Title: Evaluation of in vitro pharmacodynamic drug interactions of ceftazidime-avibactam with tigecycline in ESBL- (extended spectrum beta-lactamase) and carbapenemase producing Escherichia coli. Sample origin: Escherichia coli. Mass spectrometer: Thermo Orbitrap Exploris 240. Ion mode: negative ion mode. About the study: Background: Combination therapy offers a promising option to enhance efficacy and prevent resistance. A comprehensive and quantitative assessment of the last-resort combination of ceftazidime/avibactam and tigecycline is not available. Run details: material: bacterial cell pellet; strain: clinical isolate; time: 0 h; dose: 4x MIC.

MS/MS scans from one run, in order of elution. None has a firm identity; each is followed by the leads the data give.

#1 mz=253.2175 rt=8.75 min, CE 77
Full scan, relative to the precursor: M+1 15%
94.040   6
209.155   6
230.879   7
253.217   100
C16H29O2-; most likely C16H30O2 as [M-H]-. No structure assigned.

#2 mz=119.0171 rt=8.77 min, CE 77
46.961   7
60.975   12 "CHOS- (C3H6O lost)"
74.068   8
76.970   74 "CHO2S- (C3H6 lost)"
119.017   100 "precursor"
Tentative composition C4H7O2S-. This scan alone may not settle the call. The spectrum may be mixed.
Candidates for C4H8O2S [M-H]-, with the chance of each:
0.10 Allyl methyl sulfone, C=CCS(C)(=O)=O
0.90 not listed

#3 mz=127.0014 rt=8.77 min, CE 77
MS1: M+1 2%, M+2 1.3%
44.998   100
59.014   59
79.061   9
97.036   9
Reads as salt cluster ion (C3H4O4Na-). This scan alone may not settle the call.

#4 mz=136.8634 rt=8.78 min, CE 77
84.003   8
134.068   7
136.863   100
Likely inorganic or metal-containing ion. This scan alone may not settle the call. The spectrum may be mixed.

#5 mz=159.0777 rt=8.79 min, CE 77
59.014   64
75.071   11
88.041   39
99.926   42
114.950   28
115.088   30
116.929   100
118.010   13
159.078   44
The ion is C6H11N2O3-. Much of the strong signal is not assigned to this ion. The spectrum may be mixed.

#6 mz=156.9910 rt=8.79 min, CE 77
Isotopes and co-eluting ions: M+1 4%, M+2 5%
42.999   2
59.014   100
Mass differences fit H3PO4 to 59.014. No formula scored well. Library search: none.

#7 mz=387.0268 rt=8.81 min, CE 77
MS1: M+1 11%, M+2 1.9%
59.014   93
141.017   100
Reads as salt cluster ion (C10H15O10Na4-).

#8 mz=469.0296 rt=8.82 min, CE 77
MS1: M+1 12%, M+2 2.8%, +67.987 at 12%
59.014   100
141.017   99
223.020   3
Reads as salt cluster ion (C12H18O12Na5-).

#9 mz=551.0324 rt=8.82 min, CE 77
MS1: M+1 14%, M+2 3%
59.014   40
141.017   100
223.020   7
Reads as salt cluster ion (C14H21O14Na6-).

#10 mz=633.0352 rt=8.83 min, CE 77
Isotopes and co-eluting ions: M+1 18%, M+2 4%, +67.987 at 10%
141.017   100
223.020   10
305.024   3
Reads as salt cluster ion (C16H24O16Na7-).

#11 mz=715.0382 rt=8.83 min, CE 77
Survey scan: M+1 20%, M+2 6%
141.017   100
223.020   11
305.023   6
Reads as salt cluster ion (C18H27O18Na8-).

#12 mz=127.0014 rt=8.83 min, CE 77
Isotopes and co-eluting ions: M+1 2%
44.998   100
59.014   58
Reads as salt cluster ion (C3H4O4Na-).

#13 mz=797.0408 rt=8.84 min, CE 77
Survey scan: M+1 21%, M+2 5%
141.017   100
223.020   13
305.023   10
Reads as salt cluster ion (C20H30O20Na9-).

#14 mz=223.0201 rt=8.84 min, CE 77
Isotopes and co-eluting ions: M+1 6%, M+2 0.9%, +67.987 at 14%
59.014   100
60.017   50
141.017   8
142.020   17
Reads as salt cluster ion (C6H9O6Na2-).

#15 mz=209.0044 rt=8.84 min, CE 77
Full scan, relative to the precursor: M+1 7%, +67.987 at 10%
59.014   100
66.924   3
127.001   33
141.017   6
Reads as salt cluster ion (C5H7O6Na2-).

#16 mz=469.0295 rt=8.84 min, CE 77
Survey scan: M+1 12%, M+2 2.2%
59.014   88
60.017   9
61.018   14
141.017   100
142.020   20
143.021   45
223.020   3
Reads as salt cluster ion (C12H18O12Na5-).

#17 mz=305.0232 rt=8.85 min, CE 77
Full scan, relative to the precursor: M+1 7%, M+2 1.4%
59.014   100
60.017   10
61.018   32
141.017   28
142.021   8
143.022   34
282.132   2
Reads as salt cluster ion (C8H12O8Na3-).

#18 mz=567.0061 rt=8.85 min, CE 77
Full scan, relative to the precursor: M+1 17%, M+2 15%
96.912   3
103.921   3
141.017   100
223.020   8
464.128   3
Reads as salt cluster ion (C12H21O16PNa5-). This scan alone may not settle the call.

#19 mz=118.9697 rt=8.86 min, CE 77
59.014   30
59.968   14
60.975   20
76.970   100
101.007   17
Likely inorganic or metal-containing ion.

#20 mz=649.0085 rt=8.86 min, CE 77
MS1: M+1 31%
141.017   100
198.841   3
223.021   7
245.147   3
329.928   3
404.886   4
Reads as salt cluster ion (C14H24O18PNa6-). This scan alone may not settle the call.

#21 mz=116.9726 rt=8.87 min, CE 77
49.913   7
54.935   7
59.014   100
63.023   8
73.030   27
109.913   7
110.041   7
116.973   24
No formula scored well. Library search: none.

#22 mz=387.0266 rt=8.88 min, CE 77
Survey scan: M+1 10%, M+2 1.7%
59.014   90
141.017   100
Reads as salt cluster ion (C10H15O10Na4-).

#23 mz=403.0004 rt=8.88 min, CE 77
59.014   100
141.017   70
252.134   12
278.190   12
Reads as salt cluster ion (C10H15O10Na3K-). This scan alone may not settle the call.

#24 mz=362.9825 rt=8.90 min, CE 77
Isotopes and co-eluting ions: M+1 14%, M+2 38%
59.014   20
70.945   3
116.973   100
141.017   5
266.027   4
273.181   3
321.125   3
Reads as salt cluster ion (C8H12O8ClNa4-).

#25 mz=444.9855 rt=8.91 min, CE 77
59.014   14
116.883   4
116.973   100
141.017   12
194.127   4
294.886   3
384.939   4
Likely inorganic or metal-containing ion. This scan alone may not settle the call.

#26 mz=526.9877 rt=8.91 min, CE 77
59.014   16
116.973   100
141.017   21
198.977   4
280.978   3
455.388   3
Likely inorganic or metal-containing ion.

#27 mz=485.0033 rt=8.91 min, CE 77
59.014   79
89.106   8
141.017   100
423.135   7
Reads as salt cluster ion (C12H18O12Na4K-). This scan alone may not settle the call.

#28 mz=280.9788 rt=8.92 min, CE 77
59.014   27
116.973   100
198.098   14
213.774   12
Likely inorganic or metal-containing ion.

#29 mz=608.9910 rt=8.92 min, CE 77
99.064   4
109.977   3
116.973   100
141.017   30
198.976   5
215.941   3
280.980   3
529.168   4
Likely inorganic or metal-containing ion.
